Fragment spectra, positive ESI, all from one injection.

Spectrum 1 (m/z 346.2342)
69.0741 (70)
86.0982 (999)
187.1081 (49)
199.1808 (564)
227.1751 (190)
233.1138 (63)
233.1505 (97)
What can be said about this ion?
Composition C16H32N3O5+; not identified further. Much of the strong signal is not assigned to this ion. Retention time: 189 s.

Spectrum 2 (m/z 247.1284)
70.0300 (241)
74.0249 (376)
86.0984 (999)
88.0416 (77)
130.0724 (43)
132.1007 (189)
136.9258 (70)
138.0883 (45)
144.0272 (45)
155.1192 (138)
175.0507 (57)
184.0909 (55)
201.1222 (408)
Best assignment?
Composition C10H19N2O5+; not identified further. This scan alone may not settle the call. Retention time: 175 s.

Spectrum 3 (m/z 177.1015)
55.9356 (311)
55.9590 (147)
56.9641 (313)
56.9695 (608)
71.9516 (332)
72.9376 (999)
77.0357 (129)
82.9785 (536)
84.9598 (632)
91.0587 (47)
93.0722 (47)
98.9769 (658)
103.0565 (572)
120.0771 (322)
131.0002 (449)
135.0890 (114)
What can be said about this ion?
Tentative composition C10H13N2O+. This scan alone may not settle the call. Much of the strong signal is not assigned to this ion. Retention time: 181 s.

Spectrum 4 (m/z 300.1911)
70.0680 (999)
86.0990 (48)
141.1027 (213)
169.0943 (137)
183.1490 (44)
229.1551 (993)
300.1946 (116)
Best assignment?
Ion C14H26N3O4+, likely [M+H]+ of C14H25N3O4; structure open. This scan alone may not settle the call. (p = 0.74). Retention time: 186 s.
Annotated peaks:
  300.1946: precursor
  229.1551: C11H21N2O3+
  183.1490: C10H19N2O+
  141.1027: C7H13N2O+

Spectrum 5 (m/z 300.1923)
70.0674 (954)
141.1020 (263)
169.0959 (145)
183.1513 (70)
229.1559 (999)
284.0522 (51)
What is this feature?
Ion C14H26N3O4+, likely [M+H]+ of C14H25N3O4; structure open. This scan alone may not settle the call. (p = 0.72). Retention time: 189 s.
Annotated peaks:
  229.1559: C11H21N2O3+
  141.1020: C7H13N2O+

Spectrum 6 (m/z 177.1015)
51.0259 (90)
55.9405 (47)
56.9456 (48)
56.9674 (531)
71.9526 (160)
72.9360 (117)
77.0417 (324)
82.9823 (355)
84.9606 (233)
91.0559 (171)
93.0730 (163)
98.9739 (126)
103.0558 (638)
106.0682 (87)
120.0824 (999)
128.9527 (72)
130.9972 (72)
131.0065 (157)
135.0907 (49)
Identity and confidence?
Tentative composition C10H13N2O+. This scan alone may not settle the call. Much of the strong signal is not assigned to this ion. Retention time: 180 s.

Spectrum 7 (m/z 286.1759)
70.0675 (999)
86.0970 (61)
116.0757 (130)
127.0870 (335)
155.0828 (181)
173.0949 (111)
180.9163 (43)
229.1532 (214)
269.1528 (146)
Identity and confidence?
Composition C13H24N3O4+; not identified further. This ion alone may not settle the call. Much of the strong signal is not assigned to this ion. Retention time: 183 s.

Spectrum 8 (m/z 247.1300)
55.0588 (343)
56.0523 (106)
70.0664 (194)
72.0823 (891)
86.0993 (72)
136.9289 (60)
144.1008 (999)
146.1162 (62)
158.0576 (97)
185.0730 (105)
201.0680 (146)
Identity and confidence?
Composition C10H19N2O5+; not identified further. Possibly formed in the source. Retention time: 188 s.

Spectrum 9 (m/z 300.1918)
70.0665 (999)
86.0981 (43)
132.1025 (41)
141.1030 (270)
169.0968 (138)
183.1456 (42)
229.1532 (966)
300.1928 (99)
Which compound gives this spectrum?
Tentative composition C14H26N3O4+. This scan alone may not settle the call. Retention time: 187 s.

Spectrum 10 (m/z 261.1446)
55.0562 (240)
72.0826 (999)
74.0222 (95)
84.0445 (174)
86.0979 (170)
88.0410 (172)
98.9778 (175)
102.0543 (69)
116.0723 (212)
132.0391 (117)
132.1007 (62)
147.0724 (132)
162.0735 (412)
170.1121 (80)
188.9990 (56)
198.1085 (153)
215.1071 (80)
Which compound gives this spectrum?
Composition C11H21N2O5+; not identified further. This scan alone may not settle the call. Much of the strong signal is not assigned to this ion. Retention time: 177 s.

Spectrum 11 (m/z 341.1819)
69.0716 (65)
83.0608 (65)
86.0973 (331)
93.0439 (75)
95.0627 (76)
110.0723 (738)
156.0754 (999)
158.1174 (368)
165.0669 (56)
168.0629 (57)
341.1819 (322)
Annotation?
Ion C15H25N4O5+, likely [M+H]+ of C15H24N4O5; structure open. This scan alone may not settle the call. (p = 0.89). Retention time: 183 s.
Annotated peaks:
  341.1819: precursor
  168.0629: C3H10N3O5+
  165.0669: C8H9N2O2+
  158.1174: C8H16NO2+
  110.0723: C5H8N3+
  93.0439: C5H5N2+
  86.0973: C5H12N+
  83.0608: C4H7N2+
Candidates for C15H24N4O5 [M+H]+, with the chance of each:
  CCC(C)C(NC(=O)C(C)O)C(=O)NC(Cc1cnc[nH]1)C(=O)O (in silico), p=0.05
  CC(C)CC(NC(=O)C(C)O)C(=O)NC(Cc1cnc[nH]1)C(=O)O (in silico), p=0.05
  something else, p=0.90

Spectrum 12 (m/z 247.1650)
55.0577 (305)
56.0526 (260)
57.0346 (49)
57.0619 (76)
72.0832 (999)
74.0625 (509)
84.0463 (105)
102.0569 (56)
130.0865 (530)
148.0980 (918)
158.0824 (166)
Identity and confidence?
Tentative composition C11H23N2O4+. The call may need more than this one scan. Much of the strong signal is not assigned to this ion. Retention time: 179 s.

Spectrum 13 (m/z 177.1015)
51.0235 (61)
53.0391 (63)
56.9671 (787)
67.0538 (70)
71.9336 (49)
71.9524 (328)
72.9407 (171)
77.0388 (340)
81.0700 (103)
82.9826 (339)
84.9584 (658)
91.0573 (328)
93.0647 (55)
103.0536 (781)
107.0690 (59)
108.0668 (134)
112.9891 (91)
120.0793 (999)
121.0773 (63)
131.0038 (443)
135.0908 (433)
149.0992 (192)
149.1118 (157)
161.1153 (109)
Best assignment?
Ion C10H13N2O+, likely [M+H]+ of C10H12N2O; structure open. Retention time: 178 s.

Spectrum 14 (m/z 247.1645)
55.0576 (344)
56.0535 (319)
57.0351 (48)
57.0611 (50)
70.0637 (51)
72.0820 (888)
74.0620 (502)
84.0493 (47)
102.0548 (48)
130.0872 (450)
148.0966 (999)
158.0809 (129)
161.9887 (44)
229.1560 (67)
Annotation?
Fragments with one fitting formula: 148.0966 C6H14NO3+, 130.0872 C6H12NO2+, 72.0820 C4H10N+. Retention time: 180 s.

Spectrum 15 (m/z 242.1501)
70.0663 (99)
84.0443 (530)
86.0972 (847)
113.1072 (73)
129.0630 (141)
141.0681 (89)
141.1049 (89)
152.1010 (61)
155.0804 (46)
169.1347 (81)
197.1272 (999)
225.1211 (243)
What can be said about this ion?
Tentative composition C11H20N3O3+. This ion alone may not settle the call. Retention time: 184 s.

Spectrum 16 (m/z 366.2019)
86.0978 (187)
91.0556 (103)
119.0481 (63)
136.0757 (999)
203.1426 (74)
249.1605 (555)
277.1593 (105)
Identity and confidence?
Tentatively Tyr-Leu-Ala, CC(C)CC(NC(=O)C(N)Cc1ccc(O)cc1)C(=O)NC(C)C(=O)O or a related isomer (C18H27N3O5, [M+H]+). (p = 0.52). Retention time: 177 s.
Annotated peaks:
  277.1593: C18H19N3+•
  249.1605: C14H21N2O2+
  203.1426: C14H19O+
  136.0757: C8H10NO+
  91.0556: C7H7+
  86.0978: C5H12N+
Candidates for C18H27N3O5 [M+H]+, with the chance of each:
  Tyr-Leu-Ala, CC(C)CC(NC(=O)C(N)Cc1ccc(O)cc1)C(=O)NC(C)C(=O)O, p=0.08
  Tyr-Ile-Ala, CCC(C)C(NC(=O)C(N)Cc1ccc(O)cc1)C(=O)NC(C)C(=O)O, p=0.03
  something else, p=0.89

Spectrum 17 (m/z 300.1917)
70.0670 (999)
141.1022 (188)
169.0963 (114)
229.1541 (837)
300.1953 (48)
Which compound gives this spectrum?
Ion C14H26N3O4+, likely [M+H]+ of C14H25N3O4; structure open. (p = 0.99). Retention time: 188 s.
Annotated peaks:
  300.1953: precursor
  229.1541: C11H21N2O3+
  169.0963: C8H13N2O2+
  141.1022: C7H13N2O+
Candidates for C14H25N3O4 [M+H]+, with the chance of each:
  Ala-Pro-Ile, CCC(C)C(NC(=O)C1CCCN1C(=O)C(C)N)C(=O)O, p=0.48
  Ala-Pro-Leu, CC(C)CC(NC(=O)C1CCCN1C(=O)C(C)N)C(=O)O, p=0.12
  something else, p=0.40

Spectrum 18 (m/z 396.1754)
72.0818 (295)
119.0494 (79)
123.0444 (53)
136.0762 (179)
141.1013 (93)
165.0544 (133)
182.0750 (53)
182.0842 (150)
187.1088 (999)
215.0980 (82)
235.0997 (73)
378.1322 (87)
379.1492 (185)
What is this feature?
Tentatively Asp-Val-Tyr, CC(C)C(NC(=O)C(N)CC(=O)O)C(=O)NC(Cc1ccc(O)cc1)C(=O)O or a related isomer (C18H25N3O7, [M+H]+). (p = 0.52). Retention time: 174 s.
Annotated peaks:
  379.1492: C18H23N2O7+
  187.1088: C8H15N2O3+
  182.0842: C12H10N2+•
  165.0544: C9H9O3+
  136.0762: C8H10NO+
  123.0444: C7H7O2+
  119.0494: C8H7O+
  72.0818: C4H10N+
Candidates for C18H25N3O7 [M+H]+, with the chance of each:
  Asp-Val-Tyr, CC(C)C(NC(=O)C(N)CC(=O)O)C(=O)NC(Cc1ccc(O)cc1)C(=O)O, p=0.40
  Val-Asp-Tyr, CC(C)C(N)C(=O)NC(CC(=O)O)C(=O)NC(Cc1ccc(O)cc1)C(=O)O, p=0.03
  something else, p=0.57

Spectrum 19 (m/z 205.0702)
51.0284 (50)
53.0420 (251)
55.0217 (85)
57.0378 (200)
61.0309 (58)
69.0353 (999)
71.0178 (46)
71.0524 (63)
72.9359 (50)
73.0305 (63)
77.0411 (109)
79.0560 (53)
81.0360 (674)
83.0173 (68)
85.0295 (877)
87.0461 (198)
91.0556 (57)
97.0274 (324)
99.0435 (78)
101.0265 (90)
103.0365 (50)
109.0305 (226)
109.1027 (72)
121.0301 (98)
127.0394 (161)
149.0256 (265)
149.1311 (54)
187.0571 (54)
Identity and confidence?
Composition C8H13O6+; not identified further. This scan alone may not settle the call. Much of the strong signal is not assigned to this ion. Retention time: 185 s.

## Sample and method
Source given for the study: vinegar
MS platform: Agilent 5977B,  TripleTOF5600
Material: commercial vinegar
Data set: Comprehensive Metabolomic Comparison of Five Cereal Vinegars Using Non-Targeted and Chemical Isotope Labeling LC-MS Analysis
Tags: GC-MS, LC-MS
MassIVE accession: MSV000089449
